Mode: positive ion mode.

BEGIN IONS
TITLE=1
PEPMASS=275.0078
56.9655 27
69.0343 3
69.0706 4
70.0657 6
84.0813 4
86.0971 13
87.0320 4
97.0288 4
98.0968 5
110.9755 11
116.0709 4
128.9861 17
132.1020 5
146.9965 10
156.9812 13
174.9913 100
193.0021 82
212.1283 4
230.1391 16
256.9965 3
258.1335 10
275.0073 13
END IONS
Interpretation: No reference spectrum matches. No confident formula. Fragments with one fitting formula: 70.0657 C4H8N+. RT = 80 s Energy setting: 40.

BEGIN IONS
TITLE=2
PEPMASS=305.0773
70.0658 6 C4H8N+
84.0814 6
86.0969 5
100.0763 17
116.0499 50 C8H6N+
144.0448 42 C9H6NO+
144.0810 20 C10H10N+
146.0607 4 C9H8NO+
146.0813 8
160.0758 6 C10H10NO+
170.0598 11 C11H8NO+
172.0391 70 C10H6NO2+
173.0709 5 C10H9N2O+
187.0869 20 C11H11N2O+
189.0660 8 C10H9N2O2+
190.0499 34 C10H8NO3+
199.0498 7
201.0659 4 C11H9N2O2+
215.0814 17 C12H11N2O2+
241.0611 7 C13H9N2O3+
287.0669 5 C14H11N2O5+
305.0773 100 C14H13N2O6+ precursor
END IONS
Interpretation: Tentatively 2-(2-oxo-1,2-dihydroquinoline-4-carboxamido)succinic acid, O=C(O)CC(NC(=O)c1cc(O)nc2ccccc12)C(=O)O or a related isomer (C14H12N2O6, [M+H]+). Class: Carboxylic acids and derivatives. Estimated probability 0.51. The spectrum may be mixed. RT = 140 s Energy setting: 40.
Structure candidates for C14H12N2O6 [M+H]+, most likely first: 2-(2-oxo-1,2-dihydroquinoline-4-carboxamido)succinic acid, O=C(O)CC(NC(=O)c1cc(O)nc2ccccc12)C(=O)O (0.17); none of these (0.83)

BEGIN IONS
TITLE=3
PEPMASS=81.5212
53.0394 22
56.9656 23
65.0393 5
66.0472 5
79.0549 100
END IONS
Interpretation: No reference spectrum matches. No confident formula. The spectrum may be mixed. RT = 139 s Energy setting: 40.

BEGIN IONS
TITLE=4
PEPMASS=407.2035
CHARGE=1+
70.0658 15 C4H8N+
81.0342 12 C5H5O+
84.0814 17 C5H10N+
86.0607 11 C4H8NO+
86.0971 24 C5H12N+
96.0449 8 C5H6NO+
97.0289 9 C5H5O2+
98.0969 10 C6H12N+
128.1071 10 C7H14NO+
132.0656 29 C5H10NO3+
144.0654 14 C6H10NO3+
164.1074 29 C10H14NO+
194.1180 9 C11H16NO2+
212.1276 23
230.1392 83 C11H20NO4+
245.1491 16
251.1384 8
281.1488 9
323.1604 63 C16H23N2O5+
371.1807 100
389.1920 36 C17H29N2O8+
407.2034 29 C17H31N2O9+ precursor
END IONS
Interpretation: C17H31N2O9+; most likely C17H30N2O9 as [M+H]+. No structure assigned. Class: Carboxylic acids and derivatives. Estimated probability 0.95. RT = 106 s Energy setting: 40.

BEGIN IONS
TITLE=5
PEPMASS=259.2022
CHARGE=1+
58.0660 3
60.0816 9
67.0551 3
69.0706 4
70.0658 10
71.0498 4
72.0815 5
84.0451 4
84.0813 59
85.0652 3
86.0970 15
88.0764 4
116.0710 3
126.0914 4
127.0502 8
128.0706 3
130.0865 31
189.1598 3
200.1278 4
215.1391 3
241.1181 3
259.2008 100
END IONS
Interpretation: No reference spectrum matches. Ranked ion formulas (unconfirmed): C13H27N2O3+ (89% of fragment height). If right, neutral C13H26N2O3, [M+H]+. Assuming C13H27N2O3+: fragments: 215.1391 C10H19N2O3+, 189.1598 C9H21N2O2+, 130.0865 C6H12NO2+, 128.0706 C6H10NO2+, 127.0502 C5H7N2O2+, 126.0914 C7H12NO+, 116.0710 C5H10NO2+, 88.0764 C4H10NO+, 86.0970 C5H12N+, 85.0652 C5H9O+, 84.0813 C5H10N+, 84.0451 C4H6NO+, 72.0815 C4H10N+, 71.0498 C4H7O+, 70.0658 C4H8N+, 69.0706 C5H9+, 67.0551 C5H7+, 60.0816 C3H10N+, 58.0660 C3H8N+. RT = 102 s Energy setting: 40.

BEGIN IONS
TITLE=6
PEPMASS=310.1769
70.0659 100 C4H8N+
84.0813 5 C5H10N+
98.0604 13 C5H8NO+
116.0711 16 C5H10NO2+
126.0550 9 C6H8NO2+
136.0760 3
195.1129 10 C10H15N2O2+
213.1236 48 C10H17N2O3+
264.1227 3
310.1761 35 C15H24N3O4+ precursor
END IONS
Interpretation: Likely Pro-Pro-Pro, O=C(O)C1CCCN1C(=O)C1CCCN1C(=O)C1CCCN1 or a close isomer (C15H23N3O4, [M+H]+). Class: Polypeptides. Estimated probability 0.79. RT = 106 s Energy setting: 40.
Structure candidates for C15H23N3O4 [M+H]+, most likely first: Pro-Pro-Pro, O=C(O)C1CCCN1C(=O)C1CCCN1C(=O)C1CCCN1 (0.79); none of these (0.21)

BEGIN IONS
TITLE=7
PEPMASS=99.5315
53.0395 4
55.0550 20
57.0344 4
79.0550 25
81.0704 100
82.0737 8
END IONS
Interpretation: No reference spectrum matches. No confident formula. The spectrum may be mixed. RT = 138 s Energy setting: 40.

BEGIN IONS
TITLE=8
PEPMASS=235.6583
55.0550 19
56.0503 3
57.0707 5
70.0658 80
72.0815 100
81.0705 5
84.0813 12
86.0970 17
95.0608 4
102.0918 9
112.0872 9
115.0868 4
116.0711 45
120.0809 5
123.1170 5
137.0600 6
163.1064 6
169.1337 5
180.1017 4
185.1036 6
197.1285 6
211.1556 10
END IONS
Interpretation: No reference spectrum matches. No confident formula. RT = 129 s Energy setting: 40.

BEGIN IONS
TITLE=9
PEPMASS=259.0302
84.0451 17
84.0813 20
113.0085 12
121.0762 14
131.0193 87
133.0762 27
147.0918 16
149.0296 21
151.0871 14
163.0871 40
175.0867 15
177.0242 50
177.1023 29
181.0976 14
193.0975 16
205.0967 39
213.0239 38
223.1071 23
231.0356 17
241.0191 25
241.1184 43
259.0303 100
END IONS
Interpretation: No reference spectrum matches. No confident formula. The spectrum may be mixed. RT = 80 s Energy setting: 40.

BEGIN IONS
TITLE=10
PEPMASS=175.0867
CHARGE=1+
58.9957 6
60.0564 5
70.0658 16 C4H8N+
72.0816 11
84.0814 9
86.9906 5
87.0447 12
91.0547 9 C7H7+
99.0445 5
105.0703 4 C8H9+
116.0709 6
118.0653 77 C8H8N+
119.0855 6 C9H11+
130.0649 79 C9H8N+
130.0859 5
133.1011 4
156.0680 5
157.0323 8
157.0760 100 C10H9N2+
158.0598 32 C10H8NO+
158.0795 4
175.0861 11 C10H11N2O+ precursor
END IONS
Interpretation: [M+H]+ of C10H10N2O; best candidate, uncertain: 2-amino-1-(1H-indol-3-yl)ethanone, NCC(=O)c1c[nH]c2ccccc12. Estimated probability 0.64. RT = 136 s Energy setting: 40.
Structure candidates for C10H10N2O [M+H]+, most likely first: 2-amino-1-(1H-indol-3-yl)ethanone, NCC(=O)c1c[nH]c2ccccc12 (0.64); none of these (0.36)

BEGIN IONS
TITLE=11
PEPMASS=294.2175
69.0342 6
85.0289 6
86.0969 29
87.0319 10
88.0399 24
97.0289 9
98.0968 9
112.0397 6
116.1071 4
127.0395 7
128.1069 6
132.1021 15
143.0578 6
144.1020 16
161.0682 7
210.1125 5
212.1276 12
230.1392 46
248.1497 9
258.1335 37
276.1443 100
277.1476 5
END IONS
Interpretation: Ion formula probably C16H28N3O2+. Some main peaks are unassigned, so the spectrum may be mixed. The spectrum may be mixed. RT = 88 s Energy setting: 40.

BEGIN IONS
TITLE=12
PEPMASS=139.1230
55.0551 9 C4H7+
56.9656 10
67.0550 9 C5H7+
69.0342 89
69.0704 10 C5H9+
70.0658 15 C4H8N+
72.0815 100 C4H10N+
79.0551 10 C6H7+
80.0502 22 C5H6N+
83.0498 20
92.9633 15
93.0704 15 C7H9+
94.0661 14 C6H8N+
95.0497 10
95.0689 11
95.0859 9 C7H11+
97.0653 19
98.0605 15
121.0286 17
121.1015 14
122.0964 48 C8H12N+
139.1230 23 C8H15N2+ precursor
END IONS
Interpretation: Ion formula probably C8H15N2+. May be an in-source fragment. Estimated probability 0.87. The spectrum may be mixed. RT = 136 s Energy setting: 40.

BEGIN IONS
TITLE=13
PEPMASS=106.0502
60.0452 100 C2H6NO+
60.0815 10
61.0849 7
79.0548 7
88.0398 14 C3H6NO2+
91.0546 4
106.0506 3 C3H8NO3+ precursor
END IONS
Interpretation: [M+H]+ of C3H7NO3, probably SERINE, NC(CO)C(=O)O. Estimated probability 0.84. RT = 58 s Energy setting: 40.
Structure candidates for C3H7NO3 [M+H]+, most likely first: SERINE, NC(CO)C(=O)O (0.84); none of these (0.16)

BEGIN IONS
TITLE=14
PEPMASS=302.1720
62.0608 7 C2H8NO+
81.0705 16 C6H9+
84.0813 11 C5H10N+
86.0605 4
86.0969 9 C5H12N+
102.0916 100 C5H12NO+
123.1172 25 C9H15+
128.1071 5 C7H14NO+
132.0654 10 C5H10NO3+
143.1182 3
END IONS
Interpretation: Ion formula probably C13H24N3O5+. Estimated probability 0.62. The spectrum may be mixed. RT = 126 s Energy setting: 40.

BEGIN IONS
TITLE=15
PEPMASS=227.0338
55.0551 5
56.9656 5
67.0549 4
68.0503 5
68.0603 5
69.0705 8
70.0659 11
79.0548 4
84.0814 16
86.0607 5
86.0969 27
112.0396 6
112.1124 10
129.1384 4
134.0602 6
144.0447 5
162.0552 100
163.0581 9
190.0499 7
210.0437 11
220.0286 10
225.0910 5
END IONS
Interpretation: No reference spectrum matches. No confident formula. Fragments with one fitting formula: 112.0396 C5H6NO2+, 70.0659 C4H8N+, 69.0705 C5H9+, 68.0503 C4H6N+, 55.0551 C4H7+. RT = 153 s Energy setting: 40.

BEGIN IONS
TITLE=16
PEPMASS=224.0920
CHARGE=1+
70.0659 4
79.0549 5 C6H7+
84.0814 12 C5H10N+
86.0971 4
91.0545 5 C7H7+
93.0704 9 C7H9+
103.0547 6 C8H7+
105.0703 17 C8H9+
107.0495 4 C7H7O+
117.0575 5
120.0810 4
121.0651 5 C8H9O+
130.0653 4 C9H8N+
132.0810 88 C9H10N+
133.0843 5
134.0962 4
162.0552 21 C9H8NO2+
165.0544 4 C9H9O3+
178.0858 100
179.0900 6
207.1130 6
224.0925 13 C11H14NO4+ precursor
END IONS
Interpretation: C11H14NO4+; most likely C11H13NO4 as [M+H]+. No structure assigned. Class: Carboxylic acids and derivatives. Estimated probability 0.94. RT = 118 s Energy setting: 40.
Structure candidates for C11H13NO4 [M+H]+, most likely first: 2-(carboxymethylamino)-3-phenylpropanoic acid, O=C(O)CNC(Cc1ccccc1)C(=O)O (0.49); none of these (0.51)

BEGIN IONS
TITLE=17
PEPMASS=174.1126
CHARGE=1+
55.0551 25 C4H7+
68.0502 4 C4H6N+
70.0658 11 C4H8N+
71.0734 5
72.0814 32 C4H10N+
74.0607 18 C3H8NO+
82.0657 17 C5H8N+
83.0499 7 C5H7O+
84.0814 11 C5H10N+
100.0761 5 C5H10NO+
101.0601 20 C5H9O2+
110.0967 20 C7H12N+
112.0759 14 C6H10NO+
114.0552 5 C5H8NO2+
116.0708 4 C5H10NO2+
117.0743 4
128.0708 35 C6H10NO2+
128.1071 100 C7H14NO+
129.1106 4
138.0915 6 C8H12NO+
156.1020 37 C8H14NO2+
174.1124 47 C8H16NO3+ precursor
END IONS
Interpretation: C8H16NO3+; most likely C8H15NO3 as [M+H]+. No structure assigned. Class: Carboxylic acids and derivatives. A better scan would help confirm this. Estimated probability 0.91. RT = 71 s Energy setting: 40.
Structure candidates for C8H15NO3 [M+H]+, most likely first: 3-methyl-2-(2-oxopropylamino)butanoic acid, CC(=O)CNC(C(=O)O)C(C)C (0.40); 2,6,6-trimethylmorpholine-3-carboxylic acid, CC1OC(C)(C)CNC1C(=O)O (0.06); CC(C=O)NC(C(=O)O)C(C)C (0.04); none of these (0.50)

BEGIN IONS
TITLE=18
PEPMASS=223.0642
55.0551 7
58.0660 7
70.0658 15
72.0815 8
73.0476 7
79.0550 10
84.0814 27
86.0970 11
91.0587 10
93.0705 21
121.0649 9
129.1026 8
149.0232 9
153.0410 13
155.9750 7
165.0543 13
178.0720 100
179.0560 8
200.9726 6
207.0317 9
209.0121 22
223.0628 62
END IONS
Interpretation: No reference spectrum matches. No confident formula. Fragments with one fitting formula: 121.0649 C8H9O+, 93.0705 C7H9+, 84.0814 C5H10N+, 79.0550 C6H7+, 70.0658 C4H8N+, 58.0660 C3H8N+, 55.0551 C4H7+. RT = 101 s Energy setting: 40.

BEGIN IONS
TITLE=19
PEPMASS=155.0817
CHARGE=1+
67.0550 17 C5H7+
70.0659 41 C4H8N+
72.9377 42
81.0706 17 C6H9+
82.0657 14 C5H8N+
90.9481 15
95.0610 11 C5H7N2+
95.0858 11
98.9846 6
107.0607 21 C6H7N2+
108.0686 6
109.1016 8
110.0603 8 C6H8NO+
110.0717 7
111.0556 6 C5H7N2O+
113.9638 39
119.0607 13 C7H7N2+
127.0869 18 C6H11N2O+
131.9746 18
137.0708 72 C7H9N2O+
138.0548 13 C7H8NO2+
155.0815 100 C7H11N2O2+ precursor
END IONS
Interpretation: C7H11N2O2+; most likely C7H10N2O2 as [M+H]+. No structure assigned. Estimated probability 0.74. The spectrum may be mixed. RT = 96 s Energy setting: 40.

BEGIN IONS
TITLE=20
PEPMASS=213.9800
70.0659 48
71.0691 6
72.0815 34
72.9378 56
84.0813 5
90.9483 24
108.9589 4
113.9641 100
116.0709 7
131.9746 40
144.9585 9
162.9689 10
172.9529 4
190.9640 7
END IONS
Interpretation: Likely inorganic or metal-containing ion. Estimated probability 0.80. RT = 78 s Energy setting: 40.

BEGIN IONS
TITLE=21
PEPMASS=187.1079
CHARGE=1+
70.0657 36 C4H8N+
82.0659 4
84.0813 4 C5H10N+
116.0708 100 C5H10NO2+
128.0708 12 C6H10NO2+
142.0866 6 C7H12NO2+
187.1070 12 C8H15N2O3+ precursor
END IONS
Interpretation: Likely Alanyl-proline, CC(N)C(=O)N1CCCC1C(=O)O or a close isomer (C8H14N2O3, [M+H]+). Class: Carboxylic acids and derivatives. Estimated probability 0.73. RT = 70 s Energy setting: 40.
Structure candidates for C8H14N2O3 [M+H]+, most likely first: Alanyl-proline, CC(N)C(=O)N1CCCC1C(=O)O (0.73); none of these (0.27)

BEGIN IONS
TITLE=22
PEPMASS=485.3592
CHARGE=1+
58.0659 3
70.0657 4 C4H8N+
81.0704 7 C6H9+
84.0813 15 C5H10N+ tetrahydropyridinium (piperidine type)
102.0918 100 C5H12NO+
123.1171 10 C9H15+
128.1071 6 C7H14NO+
302.1964 5 C15H28NO5+
485.3598 47 C26H49N2O6+ precursor
END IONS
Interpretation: [M+H]+ of C26H48N2O6, probably CC1(C)CC(OC(=O)CCC(=O)OC2CC(C)(C)N(CCO)C(C)(C)C2)CC(C)(C)N1CCO. Estimated probability 0.71. RT = 125 s Energy setting: 40.
Structure candidates for C26H48N2O6 [M+H]+, most likely first: CC1(C)CC(OC(=O)CCC(=O)OC2CC(C)(C)N(CCO)C(C)(C)C2)CC(C)(C)N1CCO (0.71); CCON1C(C)(C)CC(OC(=O)CCC(=O)OC2CC(C)(C)N(OCC)C(C)(C)C2)CC1(C)C (0.04); none of these (0.25)

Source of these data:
Source: Mus musculus
Mass spectrometer: ABI Sciex 5600 TripleTOF
Sample metadata: treatment: ovariectomy plus saline injection; material: Feces; chromatography: Reversed phase; ACQUITY UPLC BEH C18 (100 x 2.1mm,1.7um); sample source: feces
Study: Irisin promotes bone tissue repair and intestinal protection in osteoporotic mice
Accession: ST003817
